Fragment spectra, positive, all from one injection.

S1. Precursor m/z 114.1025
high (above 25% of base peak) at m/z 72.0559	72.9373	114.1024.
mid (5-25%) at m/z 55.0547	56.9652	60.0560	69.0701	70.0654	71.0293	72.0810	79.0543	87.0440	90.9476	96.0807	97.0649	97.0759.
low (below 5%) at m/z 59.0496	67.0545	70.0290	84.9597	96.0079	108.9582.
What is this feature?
The ion is C5H12N3+. Eluted at 1.0 min.

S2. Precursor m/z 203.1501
high (above 25% of base peak) at m/z 56.9652	83.0605 [C4H7N2+ loss of C4H12N2O2]	84.9598	85.0285 [C4H5O2+ loss of C4H14N4]	86.0965 [C5H12N+ loss of C3H7N3O2]	97.0761 [C5H9N2+ loss of C3H10N2O2]	98.0601 [C5H8NO+ loss of C3H11N3O]	121.0647	126.0549	144.1019 [C7H14NO2+ loss of CH5N3]	156.1383	160.0569	162.1126	184.1331	186.1243 [C8H16N3O2+ loss of NH3]	203.1501 [C8H19N4O2+ precursor].
mid (5-25%) at m/z 58.9954	72.0811 [C4H10N+ loss of C4H9N3O2]	81.0700 [C6H9+ loss of C2H10N4O2]	84.0445 [C4H6NO+ loss of C4H13N3O]	95.0604 [C5H7N2+ loss of C3H12N2O2]	156.1748.
Which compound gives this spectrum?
Tentatively Arginine ethyl ester, CCOC(=O)C(N)CCCNC(=N)N (C8H18N4O2, [M+H]+). (p = 0.58). Eluted at 1.0 min.
Possible structures for C8H18N4O2 [M+H]+ (probability): Arginine ethyl ester, CCOC(=O)C(N)CCCNC(=N)N: 0.58; none of these: 0.42

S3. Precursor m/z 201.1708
high (above 25% of base peak) at m/z 84.9598	114.1026 [C5H12N3+ loss of C4H9NO]	142.1227 [C8H16NO+ loss of CH5N3]	184.1324	201.1716 [C9H21N4O+ precursor].
mid (5-25%) at m/z 56.9652	60.0561	70.0654 [C4H8N+ loss of C5H13N3O]	72.0810 [C4H10N+ loss of C5H11N3O]	84.0808 [C5H10N+ loss of C4H11N3O]	86.0965 [C5H12N+ loss of C4H9N3O]	97.0759 [C5H9N2+ loss of C4H12N2O]	120.0570	138.0914	156.1020	156.1384	156.1746	161.0123	161.9581	166.1340 [C9H16N3+ loss of H2O + NH3]	170.9632	177.9801.
Annotation?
C9H21N4O+; most likely C9H20N4O as [M+H]+. No structure assigned. (p = 0.81). Eluted at 1.0 min.

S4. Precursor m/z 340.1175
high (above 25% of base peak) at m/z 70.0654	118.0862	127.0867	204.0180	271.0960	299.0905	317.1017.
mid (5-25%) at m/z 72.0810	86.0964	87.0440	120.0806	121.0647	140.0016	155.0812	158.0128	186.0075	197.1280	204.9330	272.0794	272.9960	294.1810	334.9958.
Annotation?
Low-mass fragments fit 127.0867 C6H11N2O+, 120.0806 C8H10N+, 118.0862 C5H12NO2+, 87.0440 C4H7O2+, 86.0964 C5H12N+, 72.0810 C4H10N+, 70.0654 C4H8N+. Often a marker: 70.0654 (proline immonium); isomers are possible. No formula scored well. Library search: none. Eluted at 1.0 min.

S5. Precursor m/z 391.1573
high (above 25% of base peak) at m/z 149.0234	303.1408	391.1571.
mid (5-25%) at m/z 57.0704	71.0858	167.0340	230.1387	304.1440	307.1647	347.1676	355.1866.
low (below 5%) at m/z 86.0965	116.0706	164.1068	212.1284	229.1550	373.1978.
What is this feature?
Low-mass fragments fit 71.0858 C5H11+, 57.0704 C4H9+. No formula scored well. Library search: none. Eluted at 1.0 min.

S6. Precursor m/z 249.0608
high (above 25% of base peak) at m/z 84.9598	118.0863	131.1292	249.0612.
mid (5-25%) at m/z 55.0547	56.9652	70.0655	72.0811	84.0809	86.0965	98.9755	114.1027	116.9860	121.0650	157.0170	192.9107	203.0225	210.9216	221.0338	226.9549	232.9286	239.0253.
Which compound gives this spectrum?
Low-mass fragments fit 70.0655 C4H8N+, 55.0547 C4H7+. No formula scored well. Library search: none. Eluted at 1.1 min.

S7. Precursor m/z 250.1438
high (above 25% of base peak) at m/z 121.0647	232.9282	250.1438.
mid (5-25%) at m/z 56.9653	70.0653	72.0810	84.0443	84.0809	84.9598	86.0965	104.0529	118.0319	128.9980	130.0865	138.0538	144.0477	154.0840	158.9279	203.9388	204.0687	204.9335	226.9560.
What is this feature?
Tentative composition C14H20NO3+. Eluted at 1.1 min.

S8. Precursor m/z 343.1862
high (above 25% of base peak) at m/z 343.1865 [C16H27N2O6+ precursor].
mid (5-25%) at m/z 87.0441 [C4H7O2+]	89.0597 [C4H9O2+]	109.0760 [C6H9N2+]	133.0859	195.1126 [C10H15N2O2+ loss of C6H12O4].
low (below 5%) at m/z 70.0655 [C4H8N+]	72.0809 [C4H10N+]	85.0285 [C4H5O2+]	86.0963 [C5H12N+]	103.0388 [C4H7O3+]	116.0704	121.0645 [C8H9O+]	129.1020	165.1023 [C9H13N2O+ loss of C7H14O5]	175.0966 [C8H15O4+ loss of C8H12N2O2]	177.1131 [C8H17O4+ loss of C8H10N2O2]	196.1154	257.1495 [C12H21N2O4+ loss of C4H6O2]	263.1485 [C12H23O6+ loss of C4H4N2]	314.8809	327.2000.
Which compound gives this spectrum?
Tentative composition C16H27N2O6+. (p = 0.83). Eluted at 1.1 min.

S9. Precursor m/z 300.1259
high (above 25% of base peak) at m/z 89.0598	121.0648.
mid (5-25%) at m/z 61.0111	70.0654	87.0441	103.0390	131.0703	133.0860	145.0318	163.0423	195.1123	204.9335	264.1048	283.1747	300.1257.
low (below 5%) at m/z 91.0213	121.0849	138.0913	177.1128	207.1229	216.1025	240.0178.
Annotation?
Ranked ion formulas (unconfirmed): C14H22NO4S+ (80% of fragment height). The first would be C14H21NO4S as [M+H]+. If C14H22NO4S+: peaks explained: 264.1048 C14H18NO2S+, 163.0423 C6H11O3S+, 145.0318 C6H9O2S+, 138.0913 C8H12NO+, 131.0703 C6H11O3+, 121.0648 C8H9O+, 103.0390 C4H7O3+, 91.0213 C3H7OS+, 87.0441 C4H7O2+, 70.0654 C4H8N+, 61.0111 C2H5S+. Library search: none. Eluted at 1.2 min.

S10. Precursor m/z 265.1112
high (above 25% of base peak) at m/z 122.0713 [C6H8N3+ loss of C6H9NOS].
mid (5-25%) at m/z 84.0445 [C4H6NO+ loss of C8H11N3S]	86.0965 [C5H12N+ loss of C7H5N3OS]	144.0478 [C6H10NOS+ loss of C6H7N3].
low (below 5%) at m/z 81.0449	123.0748	130.0499	135.0029	147.0587 [C5H11N2OS+ loss of C7H6N2]	203.1290 [C11H15N4+ loss of CH2OS].
What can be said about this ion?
Tentative composition C12H17N4OS+. (p = 0.80). Eluted at 1.2 min.

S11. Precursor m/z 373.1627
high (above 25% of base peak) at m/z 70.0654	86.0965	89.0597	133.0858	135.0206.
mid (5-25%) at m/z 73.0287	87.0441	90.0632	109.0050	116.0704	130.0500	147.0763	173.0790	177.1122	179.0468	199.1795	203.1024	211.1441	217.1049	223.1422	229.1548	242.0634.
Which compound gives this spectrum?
Low-mass fragments fit 147.0763 C5H11N2O3+, 130.0500 C5H8NO3+, 116.0704 C5H10NO2+, 89.0597 C4H9O2+, 87.0441 C4H7O2+, 86.0965 C5H12N+, 73.0287 C3H5O2+, 70.0654 C4H8N+. Often a marker: 89.0597 (polyethylene glycol unit), 86.0965 (leucine or isoleucine immonium), 70.0654 (proline immonium); isomers are possible. No formula scored well. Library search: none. Eluted at 1.3 min.

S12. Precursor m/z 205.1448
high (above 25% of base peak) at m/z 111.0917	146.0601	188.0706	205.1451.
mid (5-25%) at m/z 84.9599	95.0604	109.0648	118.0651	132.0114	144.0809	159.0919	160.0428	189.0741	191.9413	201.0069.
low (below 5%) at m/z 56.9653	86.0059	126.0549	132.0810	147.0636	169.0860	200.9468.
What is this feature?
Low-mass fragments fit 159.0919 C10H11N2+, 144.0809 C10H10N+, 132.0810 C9H10N+, 118.0651 C8H8N+, 111.0917 C6H11N2+, 95.0604 C5H7N2+. No formula scored well. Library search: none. Eluted at 1.3 min.

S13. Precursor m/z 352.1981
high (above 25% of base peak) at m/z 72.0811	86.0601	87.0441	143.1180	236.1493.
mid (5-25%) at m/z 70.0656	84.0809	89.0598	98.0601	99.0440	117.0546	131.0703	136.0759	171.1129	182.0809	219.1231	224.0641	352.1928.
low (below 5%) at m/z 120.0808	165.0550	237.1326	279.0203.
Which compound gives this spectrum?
Low-mass fragments fit 171.1129 C8H15N2O2+, 143.1180 C7H15N2O+, 136.0759 C8H10NO+, 131.0703 C6H11O3+, 117.0546 C5H9O3+, 98.0601 C5H8NO+, 89.0598 C4H9O2+, 87.0441 C4H7O2+, 86.0601 C4H8NO+, 84.0809 C5H10N+, 72.0811 C4H10N+, 70.0656 C4H8N+. No formula scored well. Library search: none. Eluted at 1.3 min.

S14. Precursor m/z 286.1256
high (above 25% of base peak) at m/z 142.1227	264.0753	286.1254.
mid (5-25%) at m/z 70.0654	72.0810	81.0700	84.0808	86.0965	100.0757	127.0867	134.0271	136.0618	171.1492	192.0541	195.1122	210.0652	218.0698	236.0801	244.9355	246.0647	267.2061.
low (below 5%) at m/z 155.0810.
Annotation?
Low-mass fragments fit 142.1227 C8H16NO+, 136.0618 C5H6N5+, 127.0867 C6H11N2O+, 100.0757 C5H10NO+, 86.0965 C5H12N+, 84.0808 C5H10N+, 81.0700 C6H9+, 72.0810 C4H10N+, 70.0654 C4H8N+. Often a marker: 136.0618 (protonated adenine), 86.0965 (leucine or isoleucine immonium), 84.0808 (lysine or pipecolate immonium); isomers are possible. No formula scored well. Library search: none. Eluted at 1.4 min.

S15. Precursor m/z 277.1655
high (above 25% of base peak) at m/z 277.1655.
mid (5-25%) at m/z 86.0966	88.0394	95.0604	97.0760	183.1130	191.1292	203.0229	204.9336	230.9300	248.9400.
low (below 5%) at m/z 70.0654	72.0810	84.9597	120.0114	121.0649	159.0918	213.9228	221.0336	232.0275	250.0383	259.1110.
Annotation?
Low-mass fragments fit 159.0918 C10H11N2+, 97.0760 C5H9N2+, 95.0604 C5H7N2+, 88.0394 C3H6NO2+, 86.0966 C5H12N+, 72.0810 C4H10N+, 70.0654 C4H8N+. Often a marker: 159.0918 (tryptophan immonium), 86.0966 (leucine or isoleucine immonium), 70.0654 (proline immonium); isomers are possible. No formula scored well. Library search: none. Eluted at 1.4 min.

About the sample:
Organism or sample type: Homo sapiens
Instrument: Q Exactive
Study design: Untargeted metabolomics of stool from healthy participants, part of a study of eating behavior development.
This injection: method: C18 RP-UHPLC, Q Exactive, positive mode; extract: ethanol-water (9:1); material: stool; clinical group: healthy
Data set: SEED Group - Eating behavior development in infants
Keywords: Metabolomics
